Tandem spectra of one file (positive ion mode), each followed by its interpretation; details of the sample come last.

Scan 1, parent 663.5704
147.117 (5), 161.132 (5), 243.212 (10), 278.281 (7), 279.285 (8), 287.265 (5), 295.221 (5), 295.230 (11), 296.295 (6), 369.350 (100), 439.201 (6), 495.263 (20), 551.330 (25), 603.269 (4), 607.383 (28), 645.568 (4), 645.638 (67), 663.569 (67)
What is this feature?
C45H75O3+; most likely C45H74O3 as [M+H]+. No structure assigned. RT = 8.5 min

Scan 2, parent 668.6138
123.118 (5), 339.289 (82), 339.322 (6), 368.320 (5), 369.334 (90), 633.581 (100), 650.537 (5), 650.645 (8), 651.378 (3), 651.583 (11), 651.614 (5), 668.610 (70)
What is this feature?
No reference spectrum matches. No formula scored well. Mass differences fit H2O + NH3 to 633.581. Fragments with one fitting formula: 123.118 C9H15+. RT = 8.5 min

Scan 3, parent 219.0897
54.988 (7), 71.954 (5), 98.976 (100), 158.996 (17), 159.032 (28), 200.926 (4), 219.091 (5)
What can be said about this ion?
Likely metal adduct ion. Estimated probability 0.71. RT = 8.5 min

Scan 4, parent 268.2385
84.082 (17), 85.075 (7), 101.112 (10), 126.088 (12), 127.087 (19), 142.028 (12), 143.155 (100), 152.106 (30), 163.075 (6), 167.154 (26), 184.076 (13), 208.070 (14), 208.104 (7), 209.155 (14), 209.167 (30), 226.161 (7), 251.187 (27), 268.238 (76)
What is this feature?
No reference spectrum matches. No formula scored well. Fragments with one fitting formula: 167.154 C10H19N2+, 143.155 C8H19N2+, 85.075 C4H9N2+. RT = 8.6 min

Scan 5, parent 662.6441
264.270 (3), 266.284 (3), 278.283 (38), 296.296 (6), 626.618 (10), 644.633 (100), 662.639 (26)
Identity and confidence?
A weak lead: Cer 43:2;O2, C43H83NO3, [M+H]+. Estimated probability 0.59. RT = 8.6 min.
Fragment ions: 278.283 C19H36N+; 296.296 C19H38NO+; 644.633 C43H82NO2+ loss of H2O; 662.639 precursor

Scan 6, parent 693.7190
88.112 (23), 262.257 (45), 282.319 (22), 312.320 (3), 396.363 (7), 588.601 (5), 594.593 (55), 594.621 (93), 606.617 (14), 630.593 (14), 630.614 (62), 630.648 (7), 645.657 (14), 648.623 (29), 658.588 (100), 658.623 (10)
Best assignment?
Likely inorganic or metal-containing ion. This scan alone may not settle the call. Estimated probability 0.78. RT = 8.6 min

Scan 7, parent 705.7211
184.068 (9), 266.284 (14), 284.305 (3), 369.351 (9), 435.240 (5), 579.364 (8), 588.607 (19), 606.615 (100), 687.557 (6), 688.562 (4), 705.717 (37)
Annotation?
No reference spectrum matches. Formula candidates: C46H93N2O2+ (55% of fragment height). RT = 8.6 min

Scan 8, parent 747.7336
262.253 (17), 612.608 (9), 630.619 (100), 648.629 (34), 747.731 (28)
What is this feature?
A weak lead: Cer 48:3;O2, C48H91NO3, [M+NH4]+. Estimated probability 0.63. RT = 8.6 min.
Fragment ions: 262.253 C18H32N+; 630.619 C42H80NO2+; 648.629 C42H82NO3+ loss of C6H13N; 747.731 precursor

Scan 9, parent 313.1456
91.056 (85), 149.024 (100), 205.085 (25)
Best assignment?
Likely Benzyl butyl phthalate, CCCCOC(=O)c1ccccc1C(=O)OCc1ccccc1 or a close isomer (C19H20O4, [M+H]+). Estimated probability 0.81. RT = 8.6 min.
Fragment ions: 149.024 C8H5O3+; 205.085 C12H13O3+
Chance of each structure for C19H20O4 [M+H]+: Benzyl butyl phthalate, CCCCOC(=O)c1ccccc1C(=O)OCc1ccccc1 45%; not listed 55%

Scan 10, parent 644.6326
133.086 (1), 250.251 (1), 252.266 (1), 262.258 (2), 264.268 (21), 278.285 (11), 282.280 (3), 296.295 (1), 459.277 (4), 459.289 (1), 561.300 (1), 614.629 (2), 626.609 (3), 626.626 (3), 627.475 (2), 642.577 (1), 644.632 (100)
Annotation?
Best ion formula, uncertain: C43H82NO2+. This ion alone may not settle the call. Estimated probability 0.90. RT = 8.6 min.
Fragment ions: 264.268 C18H34N+; 278.285 C19H36N+; 282.280 C18H36NO+; 614.629 C42H80NO+ loss of CH2O; 626.626 C43H80NO+ loss of H2O; 644.632 precursor

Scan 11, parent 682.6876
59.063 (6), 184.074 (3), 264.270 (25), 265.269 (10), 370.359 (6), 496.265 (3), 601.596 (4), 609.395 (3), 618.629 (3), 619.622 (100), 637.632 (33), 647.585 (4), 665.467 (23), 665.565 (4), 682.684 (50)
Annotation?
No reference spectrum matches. Formula candidates: C47H88NO+ (44% of fragment height). Under C47H88NO+: assigned ions: 637.632 C45H81O+, 619.622 C45H79+, 264.270 C18H34N+. Mass differences fit C2H7N to 637.632. RT = 8.6 min

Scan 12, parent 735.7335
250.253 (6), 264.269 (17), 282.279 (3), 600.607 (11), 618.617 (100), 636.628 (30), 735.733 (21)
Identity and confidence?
A weak lead: Cer 47:2;O2, C47H91NO3, [M+NH4]+. Estimated probability 0.69. RT = 8.6 min.
Fragment ions: 250.253 C17H32N+; 264.269 C18H34N+; 618.617 C41H80NO2+; 636.628 C41H82NO3+ loss of C6H13N; 735.733 precursor

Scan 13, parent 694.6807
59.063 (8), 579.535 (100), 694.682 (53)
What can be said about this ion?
Likely inorganic or metal-containing ion. Estimated probability 0.80. RT = 8.7 min

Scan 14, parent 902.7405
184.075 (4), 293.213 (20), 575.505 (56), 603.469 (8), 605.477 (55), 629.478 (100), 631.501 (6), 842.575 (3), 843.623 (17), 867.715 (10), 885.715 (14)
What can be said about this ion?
Best ion formula, uncertain: C55H100NO8+. RT = 8.7 min.
Fragment ions: 184.075 C12H10NO+; 293.213 C18H29O3+; 575.505 C37H67O4+; 605.477 C37H65O6+; 629.478 C39H65O6+; 867.715 C55H95O7+ loss of H2O + NH3; 885.715 C55H97O8+ loss of NH3

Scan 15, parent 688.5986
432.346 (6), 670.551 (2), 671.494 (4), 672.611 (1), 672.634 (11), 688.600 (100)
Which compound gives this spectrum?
Composition C42H83KNO3+; not identified further. This ion alone may not settle the call. RT = 8.8 min

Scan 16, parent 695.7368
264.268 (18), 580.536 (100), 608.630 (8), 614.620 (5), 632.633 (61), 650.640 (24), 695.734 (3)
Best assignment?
Likely inorganic or metal-containing ion. Estimated probability 0.80. RT = 8.9 min

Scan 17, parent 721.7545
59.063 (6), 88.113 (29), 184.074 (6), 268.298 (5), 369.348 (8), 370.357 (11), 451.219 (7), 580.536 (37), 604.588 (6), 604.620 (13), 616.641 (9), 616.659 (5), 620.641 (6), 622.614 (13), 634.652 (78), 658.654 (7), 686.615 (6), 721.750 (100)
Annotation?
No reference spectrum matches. No formula scored well. Fragments with one fitting formula: 88.113 C5H14N+. RT = 8.9 min

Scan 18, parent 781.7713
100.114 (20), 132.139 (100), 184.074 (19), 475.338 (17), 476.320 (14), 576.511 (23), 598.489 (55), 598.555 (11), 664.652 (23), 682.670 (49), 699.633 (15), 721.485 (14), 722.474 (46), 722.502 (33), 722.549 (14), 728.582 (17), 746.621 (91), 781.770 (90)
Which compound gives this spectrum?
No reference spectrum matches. No formula scored well. Fragments with one fitting formula: 132.139 C7H18NO+. RT = 8.9 min

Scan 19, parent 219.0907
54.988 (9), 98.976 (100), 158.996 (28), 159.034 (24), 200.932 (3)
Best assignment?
Likely metal adduct ion. Estimated probability 0.71. RT = 8.9 min

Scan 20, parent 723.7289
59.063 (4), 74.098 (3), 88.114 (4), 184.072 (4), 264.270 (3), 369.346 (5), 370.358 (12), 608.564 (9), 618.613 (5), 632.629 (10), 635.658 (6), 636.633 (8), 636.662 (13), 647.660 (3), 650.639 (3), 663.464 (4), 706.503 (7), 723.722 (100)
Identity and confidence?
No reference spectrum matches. No formula scored well. Fragments with one fitting formula: 74.098 C4H12N+. RT = 8.9 min

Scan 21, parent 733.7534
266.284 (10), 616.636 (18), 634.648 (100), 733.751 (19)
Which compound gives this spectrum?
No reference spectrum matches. Formula candidates: C48H97N2O2+ (85% of fragment height). RT = 8.9 min

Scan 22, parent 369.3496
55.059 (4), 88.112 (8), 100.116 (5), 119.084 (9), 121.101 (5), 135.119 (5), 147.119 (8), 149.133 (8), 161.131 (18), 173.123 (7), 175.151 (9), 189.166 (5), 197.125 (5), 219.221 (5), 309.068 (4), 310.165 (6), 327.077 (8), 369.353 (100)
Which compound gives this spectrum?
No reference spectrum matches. No formula scored well. Fragments with one fitting formula: 149.133 C11H17+, 121.101 C9H13+, 88.112 C5H14N+. RT = 9.0 min

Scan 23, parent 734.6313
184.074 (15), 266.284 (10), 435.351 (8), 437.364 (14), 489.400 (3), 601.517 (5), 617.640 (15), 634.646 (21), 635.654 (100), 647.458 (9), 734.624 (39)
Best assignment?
Composition C45H84NO6+; not identified further. RT = 9.0 min

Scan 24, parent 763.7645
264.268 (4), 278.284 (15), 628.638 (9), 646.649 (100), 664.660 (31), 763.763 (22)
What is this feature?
C49H99N2O3+; most likely C49H95NO3 as [M+NH4]+. No structure assigned. Estimated probability 0.75. RT = 9.0 min.
Fragment ions: 264.268 C18H34N+; 278.284 C19H36N+; 646.649 C43H84NO2+; 664.660 C43H86NO3+ loss of C6H13N; 763.763 precursor

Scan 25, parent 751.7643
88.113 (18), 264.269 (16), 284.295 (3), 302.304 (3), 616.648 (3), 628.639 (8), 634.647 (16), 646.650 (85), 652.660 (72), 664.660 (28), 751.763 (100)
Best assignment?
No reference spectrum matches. Formula candidates: C48H99N2O3+ (67% of fragment height). Fragments with one fitting formula: 88.113 C5H14N+. RT = 9.1 min

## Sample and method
Organism: Homo sapiens
This injection: method: reversed-phase LC-MS, positive mode, QTOF; material: plasma; treatment: rest; clinical group: scleroderma with PAH
Project: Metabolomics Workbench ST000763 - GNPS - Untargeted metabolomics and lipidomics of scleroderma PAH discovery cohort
